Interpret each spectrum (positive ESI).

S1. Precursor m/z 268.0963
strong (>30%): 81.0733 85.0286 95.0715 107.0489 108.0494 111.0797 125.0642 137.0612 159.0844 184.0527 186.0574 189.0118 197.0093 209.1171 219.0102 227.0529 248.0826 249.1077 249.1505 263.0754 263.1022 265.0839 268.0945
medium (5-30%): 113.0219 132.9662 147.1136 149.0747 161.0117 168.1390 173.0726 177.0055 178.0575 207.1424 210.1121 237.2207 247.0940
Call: Best ion formula, uncertain: C16H14NO3+. This scan alone may not settle the call. tR 3.0 min.

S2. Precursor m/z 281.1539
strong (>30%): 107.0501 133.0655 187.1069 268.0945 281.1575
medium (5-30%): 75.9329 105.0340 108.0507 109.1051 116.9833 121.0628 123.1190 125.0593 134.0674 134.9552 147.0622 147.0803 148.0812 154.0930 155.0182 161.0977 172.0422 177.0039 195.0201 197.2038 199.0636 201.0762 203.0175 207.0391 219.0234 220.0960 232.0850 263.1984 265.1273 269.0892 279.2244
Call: Ion formula C19H21O2+; adduct and structure open. This scan alone may not settle the call. tR 3.0 min.

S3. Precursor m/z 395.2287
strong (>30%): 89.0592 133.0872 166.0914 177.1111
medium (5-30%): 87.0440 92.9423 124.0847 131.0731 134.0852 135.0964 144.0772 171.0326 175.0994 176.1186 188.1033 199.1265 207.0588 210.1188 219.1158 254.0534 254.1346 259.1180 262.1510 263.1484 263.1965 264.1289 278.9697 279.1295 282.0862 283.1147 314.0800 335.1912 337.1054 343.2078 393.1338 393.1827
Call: By mass alone: 89.0592 C4H9O2+, 87.0440 C4H7O2+. No confident formula. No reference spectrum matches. tR 3.1 min.

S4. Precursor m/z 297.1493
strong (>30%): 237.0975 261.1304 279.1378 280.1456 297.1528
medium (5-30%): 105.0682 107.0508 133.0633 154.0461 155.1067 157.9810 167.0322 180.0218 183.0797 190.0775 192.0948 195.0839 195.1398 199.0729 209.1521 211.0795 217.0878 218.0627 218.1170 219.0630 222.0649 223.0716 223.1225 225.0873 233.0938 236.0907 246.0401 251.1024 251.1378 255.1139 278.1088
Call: Best ion formula, uncertain: C19H21O3+. tR 3.1 min.

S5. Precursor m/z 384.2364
strong (>30%): 89.0600 [C4H9O2+] 133.0850 [C6H13O3+] 155.0990 177.1119 [C8H17O4+]
medium (5-30%): 87.0414 102.0677 115.0761 124.0793 131.0697 [C6H11O3+] 154.0890 164.1073 [C10H14NO+] 165.0912 [C10H13O2+] 177.0542 [C10H9O3+] 190.1204 195.1178 210.1238 221.0787 233.1211 243.1556 245.0664 256.9211 258.1344 259.1377 267.1555 268.1351 273.0917 280.0984 283.1123 309.1915 364.1844 365.1043 368.0898 371.0551 371.2294 381.6964 382.1453
Call: Best ion formula, uncertain: C20H34NO6+. This scan alone may not settle the call. tR 3.1 min.

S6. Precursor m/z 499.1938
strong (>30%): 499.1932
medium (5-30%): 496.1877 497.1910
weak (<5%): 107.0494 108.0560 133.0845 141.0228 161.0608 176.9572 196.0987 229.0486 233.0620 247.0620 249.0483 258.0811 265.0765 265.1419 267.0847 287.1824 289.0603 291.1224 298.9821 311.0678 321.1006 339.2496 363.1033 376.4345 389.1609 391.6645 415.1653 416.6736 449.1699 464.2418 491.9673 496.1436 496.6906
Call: Best ion formula, uncertain: C25H32NaO9+. This ion alone may not settle the call. tR 3.1 min.

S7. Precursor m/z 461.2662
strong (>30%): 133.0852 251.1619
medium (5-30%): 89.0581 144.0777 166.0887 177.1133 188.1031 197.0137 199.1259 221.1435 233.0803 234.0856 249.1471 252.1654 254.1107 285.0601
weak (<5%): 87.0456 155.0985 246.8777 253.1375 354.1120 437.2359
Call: Best ion formula, uncertain: C25H37N2O6+. This scan alone may not settle the call. tR 3.2 min.

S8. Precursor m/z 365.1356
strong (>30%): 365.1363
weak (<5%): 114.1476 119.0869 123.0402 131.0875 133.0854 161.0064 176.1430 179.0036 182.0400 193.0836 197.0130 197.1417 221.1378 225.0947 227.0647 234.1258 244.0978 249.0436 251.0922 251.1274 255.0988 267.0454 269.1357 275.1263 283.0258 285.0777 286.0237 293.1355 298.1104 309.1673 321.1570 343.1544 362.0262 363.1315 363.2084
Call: Best ion formula, uncertain: C20H22NaO5+. This scan alone may not settle the call. tR 3.2 min.

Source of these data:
Organism or sample type: Homo sapiens
Mass spectrometer: maXis
Material: feces
Project: Danone fermentation study
